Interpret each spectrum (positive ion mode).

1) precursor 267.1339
m/z=57.070 i=14 ion=C4H9+ | m/z=72.044 i=23 ion=C3H6NO+ | m/z=81.070 i=28 ion=C6H9+ | m/z=84.081 i=10 ion=C5H10N+ | m/z=85.065 i=10 ion=C5H9O+ | m/z=95.085 i=9 ion=C7H11+ | m/z=100.039 i=100 ion=C4H6NO2+ | m/z=102.091 i=24 ion=C5H12NO+ | m/z=116.107 i=35 ion=C6H14NO+ | m/z=123.117 i=59 ion=C9H15+ | m/z=124.052 i=27 ion=C7H8O2+• | m/z=136.062 i=7 | m/z=143.094 i=17 | m/z=145.049 i=11 ion=C6H9O4+ | m/z=150.091 i=78 ion=C9H12NO+ | m/z=151.075 i=12 ion=C9H11O2+ | m/z=168.102 i=55 ion=C9H14NO2+ loss of C4H5NO2 | m/z=180.102 i=12 ion=C10H14NO2+ loss of C3H5NO2 | m/z=193.138 i=20 | m/z=200.146 i=26 | m/z=202.107 i=31 ion=C9H16NO4+ loss of C4H3N | m/z=205.098 i=12 ion=C11H13N2O2+ loss of C2H6O2 | m/z=207.113 i=26 ion=C11H15N2O2+ loss of C2H4O2 | m/z=208.096 i=14 ion=C11H14NO3+ loss of C2H5NO | m/z=221.116 i=46 | m/z=225.123 i=31 ion=C11H17N2O3+ loss of C2H2O | m/z=249.122 i=7 ion=C13H17N2O3+ loss of H2O | m/z=267.131 i=9 ion=C13H19N2O4+ precursor
ID: Ion C13H19N2O4+, likely [M+H]+ of C13H18N2O4; structure open. Retention 3.1 min.

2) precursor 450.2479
m/z=260.164 i=51 ion=C16H22NO2+ | m/z=261.167 i=5 | m/z=305.161 i=4 | m/z=418.222 i=100 ion=C23H32NO6+ loss of CH4O | m/z=419.225 i=15 | m/z=450.249 i=13 ion=C24H36NO7+ precursor
ID: Tentative composition C24H36NO7+. Retention 3.3 min.

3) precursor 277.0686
m/z=67.054 i=10 ion=C5H7+ | m/z=81.070 i=18 ion=C6H9+ | m/z=85.028 i=30 ion=C4H5O2+ | m/z=93.070 i=11 ion=C7H9+ | m/z=95.085 i=11 ion=C7H11+ | m/z=107.085 i=10 ion=C8H11+ | m/z=121.101 i=8 ion=C9H13+ | m/z=123.117 i=18 | m/z=130.065 i=11 | m/z=135.117 i=9 | m/z=163.075 i=15 ion=C10H11O2+ | m/z=163.148 i=13 | m/z=175.075 i=10 ion=C11H11O2+ | m/z=191.070 i=24 ion=C11H11O3+ loss of CH3NaO3 | m/z=193.086 i=22 ion=C11H13O3+ loss of CHNaO3 | m/z=202.107 i=10 | m/z=203.070 i=20 ion=C12H11O3+ loss of H3NaO3 | m/z=205.086 i=8 | m/z=217.050 i=8 ion=C12H9O4+ loss of H5NaO2 | m/z=217.195 i=8 | m/z=219.065 i=34 ion=C12H11O4+ loss of H3NaO2 | m/z=231.065 i=49 | m/z=233.080 i=13 | m/z=249.171 i=8 | m/z=259.060 i=49 | m/z=259.094 i=9 | m/z=260.092 i=8 | m/z=277.068 i=100 ion=C12H14NaO6+ precursor
ID: Tentative composition C12H14NaO6+. This ion alone may not settle the call. Retention 3.2 min.

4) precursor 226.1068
m/z=68.049 i=10 ion=C4H6N+ | m/z=85.065 i=14 ion=C5H9O+ | m/z=93.070 i=5 ion=C7H9+ | m/z=97.065 i=26 ion=C6H9O+ | m/z=107.085 i=6 ion=C8H11+ | m/z=121.101 i=5 ion=C9H13+ | m/z=123.044 i=6 ion=C7H7O2+ | m/z=134.096 i=64 ion=C9H12N+ loss of C2H4O4 | m/z=150.091 i=100 ion=C9H12NO+ loss of C2H4O3 | m/z=151.073 i=6 | m/z=152.107 i=90 ion=C9H14NO+ loss of C2H2O3 | m/z=163.072 i=76 | m/z=164.077 i=8 | m/z=165.088 i=36 | m/z=166.085 i=8 ion=C9H12NO2+ loss of C2H4O2 | m/z=167.070 i=8 ion=C9H11O3+ loss of C2H5NO | m/z=168.102 i=10 ion=C9H14NO2+ loss of C2H2O2 | m/z=180.102 i=22 ion=C10H14NO2+ loss of CH2O2 | m/z=182.023 i=9 | m/z=184.096 i=8 ion=C9H14NO3+ loss of C2H2O | m/z=190.086 i=6 ion=C11H12NO2+ loss of 2 H2O | m/z=191.070 i=5 ion=C11H11O3+ loss of H2O + NH3 | m/z=195.099 i=8 | m/z=198.112 i=66 ion=C10H16NO3+ loss of CO | m/z=207.065 i=9 | m/z=208.096 i=11 ion=C11H14NO3+ loss of H2O | m/z=209.117 i=6 | m/z=226.107 i=16 ion=C11H16NO4+ precursor
ID: Ion C11H16NO4+, likely [M+H]+ of C11H15NO4; structure open. Retention 3.1 min.

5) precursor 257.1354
m/z=58.065 i=3 | m/z=81.070 i=6 | m/z=95.085 i=4 | m/z=102.091 i=5 ion=C5H12NO+ | m/z=116.107 i=4 | m/z=116.966 i=4 | m/z=123.117 i=9 | m/z=139.073 i=18 | m/z=151.073 i=89 | m/z=156.101 i=4 | m/z=163.072 i=83 ion=C6H7N6+ loss of C3H10O3 | m/z=164.077 i=3 | m/z=165.088 i=100 ion=C6H9N6+ loss of C3H8O3 | m/z=166.092 i=4 | m/z=177.088 i=4 ion=C7H9N6+ loss of C2H8O3 | m/z=195.099 i=43 ion=C7H11N6O+ loss of C2H6O2 | m/z=202.108 i=4 | m/z=225.109 i=10 ion=C8H13N6O2+ loss of CH4O | m/z=229.085 i=5 | m/z=239.126 i=4 ion=C9H15N6O2+ loss of H2O
ID: Tentative composition C9H17N6O3+. Retention 3.1 min.
Chance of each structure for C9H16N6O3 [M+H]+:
- COCNc1nc(NCC=O)nc(NCOC)n1, p=0.11
- N-[4,6-bis(methoxymethylamino)-1,3,5-triazin-2-yl]acetamide, COCNc1nc(NCOC)nc(NC(C)=O)n1, p=0.05
- something else, p=0.84

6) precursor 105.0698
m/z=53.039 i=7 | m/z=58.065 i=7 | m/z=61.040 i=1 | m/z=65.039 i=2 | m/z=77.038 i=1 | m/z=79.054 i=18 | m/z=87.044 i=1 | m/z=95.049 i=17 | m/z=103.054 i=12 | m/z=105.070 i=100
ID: Composition C8H9+; not identified further. Retention 3.2 min.

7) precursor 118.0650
m/z=53.039 i=7 ion=C4H5+ loss of C4H3N | m/z=55.018 i=3 | m/z=55.054 i=3 | m/z=57.070 i=3 | m/z=58.065 i=5 | m/z=59.073 i=3 | m/z=60.045 i=3 | m/z=65.039 i=3 | m/z=72.045 i=4 | m/z=72.081 i=35 | m/z=76.039 i=2 | m/z=91.054 i=76 ion=C7H7+ loss of HCN | m/z=95.049 i=14 | m/z=100.076 i=3 | m/z=100.112 i=3 | m/z=105.045 i=3 | m/z=115.054 i=4 | m/z=118.065 i=100 ion=C8H8N+ precursor
ID: Tentative composition C8H8N+. Likely class: Benzene and substituted derivatives. Retention 3.2 min.

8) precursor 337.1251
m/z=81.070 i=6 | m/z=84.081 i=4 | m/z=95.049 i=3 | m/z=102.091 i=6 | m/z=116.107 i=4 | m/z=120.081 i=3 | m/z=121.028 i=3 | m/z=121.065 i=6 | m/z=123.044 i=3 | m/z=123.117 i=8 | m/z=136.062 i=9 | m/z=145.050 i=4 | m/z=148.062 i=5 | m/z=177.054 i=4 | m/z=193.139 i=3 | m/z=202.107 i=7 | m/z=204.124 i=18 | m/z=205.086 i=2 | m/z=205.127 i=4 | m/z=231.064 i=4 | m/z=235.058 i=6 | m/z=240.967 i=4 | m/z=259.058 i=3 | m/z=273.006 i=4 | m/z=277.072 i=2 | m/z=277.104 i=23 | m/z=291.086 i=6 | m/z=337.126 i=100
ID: Mass differences fit C2H4O2 to 277.104. Low-mass fragments fit 148.062 C6H6N5+, 136.062 C5H6N5+, 123.117 C9H15+, 123.044 C7H7O2+, 121.065 C8H9O+, 120.081 C8H10N+, 116.107 C6H14NO+, 102.091 C5H12NO+, 95.049 C6H7O+, 84.081 C5H10N+, 81.070 C6H9+. Tentative formulas, best first: C13H17N6O5+ (83% of fragment height). Retention 3.2 min.

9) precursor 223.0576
m/z=58.065 i=7 | m/z=81.070 i=8 ion=C6H9+ | m/z=93.070 i=7 ion=C7H9+ | m/z=107.085 i=8 | m/z=111.044 i=13 ion=C6H7O2+ | m/z=113.964 i=12 | m/z=119.049 i=8 ion=C8H7O+ | m/z=119.085 i=7 | m/z=121.065 i=8 ion=C8H9O+ | m/z=135.044 i=9 ion=C8H7O2+ loss of CH5NaO3 | m/z=135.080 i=13 | m/z=141.958 i=12 | m/z=145.065 i=7 | m/z=149.023 i=14 ion=C8H5O3+ loss of CH7NaO2 | m/z=149.060 i=10 ion=C9H9O2+ loss of H3NaO3 | m/z=159.969 i=17 | m/z=163.075 i=10 | m/z=177.090 i=10 | m/z=178.122 i=8 | m/z=179.106 i=7 | m/z=180.101 i=8 | m/z=181.086 i=32 | m/z=183.102 i=10 | m/z=191.031 i=100 ion=C8H8NaO4+ loss of CH4O | m/z=200.972 i=7 | m/z=205.086 i=25 | m/z=209.042 i=17 ion=C8H10NaO5+ loss of CH2 | m/z=223.060 i=23
ID: Ion C9H12NaO5+, likely [M+Na]+ of C9H12O5; structure open. Retention 3.2 min.

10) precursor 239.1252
m/z=125.023 i=4 | m/z=125.060 i=3 | m/z=139.039 i=3 | m/z=142.050 i=4 | m/z=153.091 i=10 ion=C9H13O2+ loss of C2H7NaO2 | m/z=163.072 i=95 ion=C8H12NaO2+ loss of C3H8O2 | m/z=177.088 i=10 ion=C9H14NaO2+ loss of C2H6O2 | m/z=179.118 i=3 | m/z=181.086 i=6 | m/z=197.081 i=7 | m/z=198.112 i=100 | m/z=199.116 i=6 | m/z=209.114 i=6 ion=C10H18NaO3+ loss of CH2O
ID: Composition C11H20NaO4+; not identified further. This ion alone may not settle the call. Retention 3.3 min.

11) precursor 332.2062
m/z=69.070 i=28 ion=C5H9+ | m/z=81.070 i=36 ion=C6H9+ | m/z=84.081 i=32 ion=C5H10N+ | m/z=86.096 i=25 ion=C5H12N+ | m/z=95.049 i=37 ion=C6H7O+ | m/z=95.086 i=43 ion=C7H11+ | m/z=102.091 i=47 ion=C5H12NO+ | m/z=109.101 i=47 ion=C8H13+ | m/z=113.060 i=31 ion=C6H9O2+ | m/z=116.107 i=43 ion=C6H14NO+ | m/z=123.044 i=28 ion=C7H7O2+ | m/z=123.117 i=42 ion=C9H15+ | m/z=130.065 i=41 ion=C9H8N+ | m/z=136.062 i=36 | m/z=149.060 i=100 ion=C9H9O2+ | m/z=151.073 i=62 | m/z=163.072 i=98 | m/z=165.089 i=31 | m/z=176.052 i=25 | m/z=177.088 i=45 | m/z=195.099 i=34 | m/z=207.099 i=29 | m/z=216.160 i=37 ion=C11H22NO3+ | m/z=234.178 i=27 | m/z=268.048 i=28 | m/z=269.046 i=26 | m/z=291.063 i=32 | m/z=315.084 i=54
ID: Tentative composition C16H30NO6+. A better scan would help confirm this. Retention 3.2 min.

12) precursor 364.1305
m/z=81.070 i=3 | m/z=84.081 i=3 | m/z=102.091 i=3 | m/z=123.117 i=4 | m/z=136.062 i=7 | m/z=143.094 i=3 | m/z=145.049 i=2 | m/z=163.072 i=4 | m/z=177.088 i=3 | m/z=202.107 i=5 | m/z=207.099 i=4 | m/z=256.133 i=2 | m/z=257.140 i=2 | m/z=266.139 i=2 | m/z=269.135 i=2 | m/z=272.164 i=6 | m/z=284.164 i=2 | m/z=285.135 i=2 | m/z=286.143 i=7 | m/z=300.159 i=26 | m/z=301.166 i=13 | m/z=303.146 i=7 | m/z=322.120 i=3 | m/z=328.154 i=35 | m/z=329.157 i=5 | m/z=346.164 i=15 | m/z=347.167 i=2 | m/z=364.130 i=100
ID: Mass differences fit HCl to 328.154. Low-mass fragments fit 136.062 C5H6N5+, 123.117 C9H15+, 102.091 C5H12NO+, 84.081 C5H10N+, 81.070 C6H9+. Retention 3.3 min.

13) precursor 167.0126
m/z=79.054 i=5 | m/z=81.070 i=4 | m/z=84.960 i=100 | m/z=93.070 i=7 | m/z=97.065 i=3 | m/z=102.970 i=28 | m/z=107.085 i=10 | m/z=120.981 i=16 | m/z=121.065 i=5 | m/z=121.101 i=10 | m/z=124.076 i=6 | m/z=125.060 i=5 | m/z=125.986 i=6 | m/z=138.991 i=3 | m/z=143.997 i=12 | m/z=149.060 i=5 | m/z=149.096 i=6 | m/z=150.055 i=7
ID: Reads as inorganic or metal-containing ion. Retention 3.1 min.

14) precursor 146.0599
m/z=91.054 i=6 ion=C7H7+ loss of C2HNO | m/z=118.065 i=100 ion=C8H8N+ loss of CO | m/z=119.068 i=6 | m/z=122.019 i=10 | m/z=123.964 i=3 | m/z=146.060 i=66 ion=C9H8NO+ precursor
ID: Composition C9H8NO+; not identified further. A better scan would help confirm this. Retention 3.2 min.

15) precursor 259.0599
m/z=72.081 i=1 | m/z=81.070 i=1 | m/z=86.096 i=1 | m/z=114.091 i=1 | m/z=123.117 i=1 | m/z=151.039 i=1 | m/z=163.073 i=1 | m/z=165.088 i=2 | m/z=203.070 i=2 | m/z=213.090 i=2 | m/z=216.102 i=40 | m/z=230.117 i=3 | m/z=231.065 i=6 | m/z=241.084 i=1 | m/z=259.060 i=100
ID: Tentative composition C14H11O5+. Retention 3.2 min.

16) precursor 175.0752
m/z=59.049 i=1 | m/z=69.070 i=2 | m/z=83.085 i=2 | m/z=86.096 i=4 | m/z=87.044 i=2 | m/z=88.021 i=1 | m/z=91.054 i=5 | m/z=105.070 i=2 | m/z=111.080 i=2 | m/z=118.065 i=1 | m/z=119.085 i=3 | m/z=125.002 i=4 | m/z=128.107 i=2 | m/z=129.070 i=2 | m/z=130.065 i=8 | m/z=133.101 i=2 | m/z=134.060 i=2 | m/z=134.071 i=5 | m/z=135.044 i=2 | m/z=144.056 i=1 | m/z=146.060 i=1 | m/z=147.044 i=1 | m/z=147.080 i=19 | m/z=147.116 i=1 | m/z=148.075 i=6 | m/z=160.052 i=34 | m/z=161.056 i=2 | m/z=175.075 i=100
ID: Mass differences fit CO to 147.080. Low-mass fragments fit 134.071 C7H8N3+, 130.065 C9H8N+, 129.070 C10H9+, 128.107 C7H14NO+, 119.085 C9H11+, 111.080 C7H11O+, 105.070 C8H9+, 91.054 C7H7+, 86.096 C5H12N+, 69.070 C5H9+. Retention 3.2 min.

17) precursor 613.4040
m/z=81.070 i=6 ion=C6H9+ | m/z=84.081 i=16 ion=C5H10N+ | m/z=116.107 i=100 ion=C6H14NO+ | m/z=123.117 i=16 ion=C9H15+ | m/z=142.122 i=6 ion=C8H16NO+ | m/z=216.123 i=13 ion=C10H18NO4+ | m/z=298.201 i=8 ion=C16H28NO4+ | m/z=613.404 i=19 ion=C32H57N2O9+ precursor
ID: Tentative composition C32H57N2O9+. Retention 3.1 min.

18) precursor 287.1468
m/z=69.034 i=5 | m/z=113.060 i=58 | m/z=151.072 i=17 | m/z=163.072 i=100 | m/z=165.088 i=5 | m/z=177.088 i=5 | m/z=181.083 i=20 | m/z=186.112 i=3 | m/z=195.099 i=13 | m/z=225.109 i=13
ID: Tentative composition C14H23O6+. This ion alone may not settle the call. Some main peaks are unassigned, so the spectrum may be mixed. Retention 3.3 min.

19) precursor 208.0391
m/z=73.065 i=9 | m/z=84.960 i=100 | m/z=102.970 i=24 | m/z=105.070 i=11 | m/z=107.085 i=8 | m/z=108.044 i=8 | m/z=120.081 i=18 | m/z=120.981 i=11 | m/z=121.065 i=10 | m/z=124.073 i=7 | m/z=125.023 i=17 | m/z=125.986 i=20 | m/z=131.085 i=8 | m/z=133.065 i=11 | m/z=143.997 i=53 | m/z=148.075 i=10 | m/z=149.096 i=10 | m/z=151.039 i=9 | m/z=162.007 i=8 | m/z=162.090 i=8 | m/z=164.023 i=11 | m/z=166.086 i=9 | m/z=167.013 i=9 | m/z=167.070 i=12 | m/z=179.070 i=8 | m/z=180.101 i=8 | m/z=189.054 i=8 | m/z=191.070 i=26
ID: Low-mass fragments fit 73.065 C4H9O+. Retention 3.1 min.

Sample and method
Species: Alternaria
Instrument: Q Exactive
Study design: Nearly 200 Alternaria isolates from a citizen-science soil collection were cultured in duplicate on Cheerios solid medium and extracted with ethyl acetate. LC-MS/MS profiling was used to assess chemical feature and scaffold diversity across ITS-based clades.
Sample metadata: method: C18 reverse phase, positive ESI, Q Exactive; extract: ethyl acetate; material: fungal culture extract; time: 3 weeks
Study: Chemical and Genetic Fungal Diversity
Accession: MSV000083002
